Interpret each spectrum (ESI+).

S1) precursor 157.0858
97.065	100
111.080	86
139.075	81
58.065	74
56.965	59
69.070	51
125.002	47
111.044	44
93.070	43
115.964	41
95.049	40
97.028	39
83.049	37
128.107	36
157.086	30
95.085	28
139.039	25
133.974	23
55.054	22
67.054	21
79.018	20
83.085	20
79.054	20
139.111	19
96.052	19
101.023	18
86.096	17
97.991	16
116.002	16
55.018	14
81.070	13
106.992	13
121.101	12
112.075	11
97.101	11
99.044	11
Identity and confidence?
Losses from the precursor: H2O to 139.075, CH2O2 to 111.080, C2H6O to 111.044, C2H4O2 to 97.065. Small ions: 139.075 C8H11O2+, 112.075 C6H10NO+, 111.080 C7H11O+, 111.044 C6H7O2+, 101.023 C4H5O3+, 99.044 C5H7O2+, 97.101 C7H13+, 97.065 C6H9O+, 97.028 C5H5O2+, 95.085 C7H11+, 95.049 C6H7O+, 93.070 C7H9+, 83.085 C6H11+, 83.049 C5H7O+, 81.070 C6H9+, 79.054 C6H7+, 69.070 C5H9+, 67.054 C5H7+, 55.054 C4H7+, 55.018 C3H3O+. RT = 1.6 min

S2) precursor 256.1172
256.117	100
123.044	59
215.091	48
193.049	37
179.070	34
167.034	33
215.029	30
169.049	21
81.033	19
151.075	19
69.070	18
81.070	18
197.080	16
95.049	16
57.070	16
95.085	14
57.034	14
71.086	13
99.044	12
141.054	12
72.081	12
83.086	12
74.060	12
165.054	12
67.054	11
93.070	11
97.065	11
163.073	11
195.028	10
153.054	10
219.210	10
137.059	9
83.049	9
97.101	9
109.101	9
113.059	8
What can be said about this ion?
The ion is C12H18NO5+. This scan alone may not settle the call. (p = 0.95). RT = 1.6 min.
Peak formulas, by exact mass: 57.034: C3H5O+; 57.070: C4H9+; 67.054: C5H7+; 69.070: C5H9+; 71.086: C5H11+; 72.081: C4H10N+; 74.060: C3H8NO+; 81.033: C5H5O+; 81.070: C6H9+; 83.049: C5H7O+; 83.086: C6H11+; 93.070: C7H9+; 95.049: C6H7O+; 95.085: C7H11+; 97.065: C6H9O+; 97.101: C7H13+; 99.044: C5H7O2+; 109.101: C8H13+; 113.059: C6H9O2+; 123.044: C7H7O2+; 137.059: C8H9O2+; 141.054: C7H9O3+; 151.075: C9H11O2+; 153.054: C8H9O3+; 165.054: C9H9O3+; 167.034: C8H7O4+; 169.049: C8H9O4+; 179.070: C10H11O3+; 193.049: C10H9O4+; 197.080: C10H13O4+; 215.091: C10H15O5+; 256.117: precursor

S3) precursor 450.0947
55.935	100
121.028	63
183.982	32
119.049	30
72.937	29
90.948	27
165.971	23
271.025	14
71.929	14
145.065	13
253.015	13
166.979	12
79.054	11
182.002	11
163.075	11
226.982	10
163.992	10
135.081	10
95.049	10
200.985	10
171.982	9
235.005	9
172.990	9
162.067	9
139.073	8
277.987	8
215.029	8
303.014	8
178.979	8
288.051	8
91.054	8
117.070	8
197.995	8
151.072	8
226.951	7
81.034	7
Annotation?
Small ions: 135.081 C9H11O+, 117.070 C9H9+, 95.049 C6H7O+, 91.054 C7H7+, 81.034 C5H5O+, 79.054 C6H7+. RT = 1.6 min

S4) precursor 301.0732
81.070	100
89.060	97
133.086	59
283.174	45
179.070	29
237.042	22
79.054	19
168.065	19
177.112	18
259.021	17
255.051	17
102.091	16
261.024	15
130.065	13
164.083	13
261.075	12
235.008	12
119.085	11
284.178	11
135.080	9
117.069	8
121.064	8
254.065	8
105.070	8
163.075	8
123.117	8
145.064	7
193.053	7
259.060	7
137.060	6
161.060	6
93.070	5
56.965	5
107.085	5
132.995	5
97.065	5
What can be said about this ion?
Small ions: 135.080 C9H11O+, 133.086 C6H13O3+, 130.065 C9H8N+, 123.117 C9H15+, 121.064 C8H9O+, 119.085 C9H11+, 117.069 C9H9+, 107.085 C8H11+, 105.070 C8H9+, 97.065 C6H9O+, 93.070 C7H9+, 89.060 C4H9O2+, 81.070 C6H9+, 79.054 C6H7+. RT = 1.6 min

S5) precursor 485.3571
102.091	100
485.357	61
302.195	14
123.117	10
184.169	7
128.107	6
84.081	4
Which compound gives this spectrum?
Likely CC1(C)CC(OC(=O)CCC(=O)OC2CC(C)(C)N(CCO)C(C)(C)C2)CC(C)(C)N1CCO (C26H48N2O6, [M+H]+). Likely class: Piperidines. (p = 0.72). RT = 1.6 min.
Chance of each structure for C26H48N2O6 [M+H]+: CC1(C)CC(OC(=O)CCC(=O)OC2CC(C)(C)N(CCO)C(C)(C)C2)CC(C)(C)N1CCO, p=72%; CCON1C(C)(C)CC(OC(=O)CCC(=O)OC2CC(C)(C)N(OCC)C(C)(C)C2)CC1(C)C, p=4%; not listed, p=24%
Peak formulas, by exact mass: 84.081: C5H10N+ tetrahydropyridinium (piperidine type); 102.091: C5H12NO+; 123.117: C9H15+; 128.107: C7H14NO+; 184.169: C11H22NO+ from *C1CC(C)(C)N(CCO)C(C)(C)C1; 302.195: C15H28NO5+ from *OC(=O)CCC(=O)OC1CC(C)(C)N(CCO)C(C)(C)C1; 485.357: precursor

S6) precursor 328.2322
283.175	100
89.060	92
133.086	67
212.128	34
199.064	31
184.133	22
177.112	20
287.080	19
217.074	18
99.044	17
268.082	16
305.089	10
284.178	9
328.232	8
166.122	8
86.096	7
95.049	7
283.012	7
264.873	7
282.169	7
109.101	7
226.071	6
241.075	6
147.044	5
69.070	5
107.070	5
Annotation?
Ion formula probably C14H34NO7+. This scan alone may not settle the call. (p = 0.69). RT = 1.6 min.
Peak formulas, by exact mass: 69.070: C5H9+; 89.060: C4H9O2+; 95.049: C6H7O+; 99.044: C5H7O2+; 107.070: C4H11O3+; 109.101: C8H13+; 133.086: C6H13O3+; 166.122: C10H16NO+; 177.112: C8H17O4+; 212.128: C11H18NO3+; 283.175: C12H27O7+; 328.232: precursor

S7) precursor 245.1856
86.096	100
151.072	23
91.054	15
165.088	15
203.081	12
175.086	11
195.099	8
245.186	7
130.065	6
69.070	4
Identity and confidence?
[M+H]+ of C12H24N2O3; a weak lead is H-Leu-Ile-OH, CCC(C)C(NC(=O)C(N)CC(C)C)C(=O)O or something close to it. Likely class: Carboxylic acids and derivatives. (p = 0.55). RT = 1.6 min.
Chance of each structure for C12H24N2O3 [M+H]+: Isoleucylisoleucine, CCC(C)C(N)C(=O)NC(C(=O)O)C(C)CC, p=9%; H-Leu-Ile-OH, CCC(C)C(NC(=O)C(N)CC(C)C)C(=O)O, p=8%; Leucylleucine, CC(C)CC(N)C(=O)NC(CC(C)C)C(=O)O, p=7%; H-Ile-Leu-OH, CCC(C)C(N)C(=O)NC(CC(C)C)C(=O)O, p=5%; not listed, p=71%
Peak formulas, by exact mass: 69.070: C5H9+; 86.096: C5H12N+; 91.054: C7H7+; 130.065: C9H8N+; 245.186: precursor

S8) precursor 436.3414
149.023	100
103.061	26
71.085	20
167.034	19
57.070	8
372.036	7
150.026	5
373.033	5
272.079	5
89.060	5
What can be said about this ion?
Likely formula C26H42O4 ([M+NH4]+, ion C26H46NO4+). Likely class: Benzene and substituted derivatives. (p = 0.81). RT = 1.6 min.
Chance of each structure for C26H42O4 [M+NH4]+: Dinonyl phthalate, CCCCCCCCCOC(=O)c1ccccc1C(=O)OCCCCCCCCC, p=13%; Di(2,6-dimethyl-4-heptyl) phthalate, CC(C)CC(CC(C)C)OC(=O)c1ccccc1C(=O)OC(CC(C)C)CC(C)C, p=4%; not listed, p=83%
Peak formulas, by exact mass: 57.070: C4H9+; 71.085: C5H11+; 149.023: C8H5O3+; 167.034: C8H7O4+

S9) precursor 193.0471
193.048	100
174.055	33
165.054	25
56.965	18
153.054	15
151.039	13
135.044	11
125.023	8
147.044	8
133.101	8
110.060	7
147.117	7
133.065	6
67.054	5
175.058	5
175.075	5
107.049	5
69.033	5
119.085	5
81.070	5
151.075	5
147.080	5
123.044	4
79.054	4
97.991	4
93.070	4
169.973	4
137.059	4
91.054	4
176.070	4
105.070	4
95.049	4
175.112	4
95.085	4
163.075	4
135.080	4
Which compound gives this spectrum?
Ion formula probably C8H10NaO4+. This ion alone may not settle the call. RT = 1.6 min

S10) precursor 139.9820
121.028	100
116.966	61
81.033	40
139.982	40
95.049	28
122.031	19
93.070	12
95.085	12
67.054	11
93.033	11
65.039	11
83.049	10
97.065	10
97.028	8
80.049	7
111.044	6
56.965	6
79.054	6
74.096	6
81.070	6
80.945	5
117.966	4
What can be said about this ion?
No annotation. RT = 1.6 min

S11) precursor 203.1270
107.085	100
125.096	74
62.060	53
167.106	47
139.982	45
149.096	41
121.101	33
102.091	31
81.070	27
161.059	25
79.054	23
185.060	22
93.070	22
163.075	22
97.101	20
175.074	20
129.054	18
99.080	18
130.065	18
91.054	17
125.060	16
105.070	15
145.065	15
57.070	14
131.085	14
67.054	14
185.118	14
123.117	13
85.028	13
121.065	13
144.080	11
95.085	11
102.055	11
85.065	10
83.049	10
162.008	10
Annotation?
Likely formula C10H18O4 ([M+H]+, ion C10H19O4+). (p = 0.87). RT = 1.6 min.
Peak formulas, by exact mass: 57.070: C4H9+; 67.054: C5H7+; 79.054: C6H7+; 81.070: C6H9+; 83.049: C5H7O+; 85.028: C4H5O2+; 85.065: C5H9O+; 91.054: C7H7+; 93.070: C7H9+; 95.085: C7H11+; 97.101: C7H13+; 99.080: C6H11O+; 105.070: C8H9+; 107.085: C8H11+; 121.065: C8H9O+; 123.117: C9H15+; 125.060: C7H9O2+; 125.096: C8H13O+; 129.054: C6H9O3+; 131.085: C10H11+; 149.096: C10H13O+; 167.106: C10H15O2+; 185.118: C10H17O3+

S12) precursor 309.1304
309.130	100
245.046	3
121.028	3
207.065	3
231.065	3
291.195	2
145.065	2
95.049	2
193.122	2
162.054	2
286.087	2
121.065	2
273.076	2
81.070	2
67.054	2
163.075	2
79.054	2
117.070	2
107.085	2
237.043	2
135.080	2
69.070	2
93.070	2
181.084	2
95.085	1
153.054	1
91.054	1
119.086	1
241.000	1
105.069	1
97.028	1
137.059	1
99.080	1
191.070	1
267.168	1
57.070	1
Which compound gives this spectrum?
Ion formula probably C14H22NaO6+. This ion alone may not settle the call. (p = 0.86). RT = 1.6 min.
Peak formulas, by exact mass: 57.070: C4H9+; 67.054: C5H7+; 69.070: C5H9+; 79.054: C6H7+; 81.070: C6H9+; 91.054: C7H7+; 93.070: C7H9+; 95.049: C6H7O+; 95.085: C7H11+; 97.028: C5H5O2+; 99.080: C6H11O+; 105.069: C8H9+; 107.085: C8H11+; 117.070: C9H9+; 119.086: C9H11+; 121.028: C7H5O2+; 121.065: C8H9O+; 135.080: C9H11O+; 137.059: C8H9O2+; 145.065: C10H9O+; 153.054: C8H9O3+; 163.075: C10H11O2+; 191.070: C11H11O3+; 193.122: C12H17O2+; 207.065: C11H11O4+; 309.130: precursor

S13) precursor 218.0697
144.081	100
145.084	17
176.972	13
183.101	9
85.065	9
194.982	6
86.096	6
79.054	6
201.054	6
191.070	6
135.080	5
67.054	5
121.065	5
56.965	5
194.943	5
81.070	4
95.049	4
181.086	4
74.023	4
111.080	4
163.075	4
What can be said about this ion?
Small ions: 144.081 C10H10N+, 86.096 C5H12N+, 85.065 C5H9O+, 79.054 C6H7+. RT = 1.6 min

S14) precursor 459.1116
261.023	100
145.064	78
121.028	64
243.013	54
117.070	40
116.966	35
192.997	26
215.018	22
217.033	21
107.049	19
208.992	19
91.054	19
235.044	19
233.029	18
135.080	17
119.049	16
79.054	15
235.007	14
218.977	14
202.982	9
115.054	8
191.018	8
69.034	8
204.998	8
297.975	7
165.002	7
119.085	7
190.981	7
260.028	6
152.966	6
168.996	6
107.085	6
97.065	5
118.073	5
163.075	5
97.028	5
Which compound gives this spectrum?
Probably not a sample metabolite as such: calcium adduct ion, CaC14H26N3O10Na+. (p = 0.61). RT = 1.7 min

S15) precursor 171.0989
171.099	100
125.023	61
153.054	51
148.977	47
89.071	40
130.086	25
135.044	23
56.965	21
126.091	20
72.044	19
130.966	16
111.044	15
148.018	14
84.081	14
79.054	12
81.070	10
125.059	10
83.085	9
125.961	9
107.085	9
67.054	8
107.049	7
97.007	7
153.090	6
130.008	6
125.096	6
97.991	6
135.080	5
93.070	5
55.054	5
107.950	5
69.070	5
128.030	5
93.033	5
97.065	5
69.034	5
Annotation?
Small ions: 130.086 C6H12NO2+, 126.091 C7H12NO+, 125.059 C7H9O2+, 111.044 C6H7O2+, 97.065 C6H9O+. RT = 1.7 min

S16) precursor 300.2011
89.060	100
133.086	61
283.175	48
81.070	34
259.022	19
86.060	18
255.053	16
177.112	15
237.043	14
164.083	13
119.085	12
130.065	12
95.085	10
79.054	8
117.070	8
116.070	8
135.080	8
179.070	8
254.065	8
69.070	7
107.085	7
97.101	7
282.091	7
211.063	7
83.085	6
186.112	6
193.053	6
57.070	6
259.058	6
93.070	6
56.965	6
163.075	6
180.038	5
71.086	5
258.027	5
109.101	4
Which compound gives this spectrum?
Ion formula probably C12H30NO7+. (p = 0.68). RT = 1.7 min.
Chance of each structure for C12H26O7 [M+NH4]+: Hexaethylene glycol, OCCOCCOCCOCCOCCOCCO, p=35%; not listed, p=65%
Peak formulas, by exact mass: 57.070: C4H9+; 69.070: C5H9+; 71.086: C5H11+; 79.054: C6H7+; 81.070: C6H9+; 83.085: C6H11+; 89.060: C4H9O2+; 93.070: C7H9+; 95.085: C7H11+; 97.101: C7H13+; 107.085: C8H11+; 109.101: C8H13+; 117.070: C9H9+; 119.085: C9H11+; 133.086: C6H13O3+; 135.080: C9H11O+; 163.075: C10H11O2+; 164.083: C10H12O2+•; 186.112: C9H16NO3+; 283.175: C12H27O7+

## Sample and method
Organism or sample type: Alternaria
Acquired on: Q Exactive
Method: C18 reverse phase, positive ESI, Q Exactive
Extract: ethyl acetate
Time: 3 weeks
Material: fungal culture extract
Study: Chemical and Genetic Fungal Diversity
Tags: LCMS, ALTERNARIA
MassIVE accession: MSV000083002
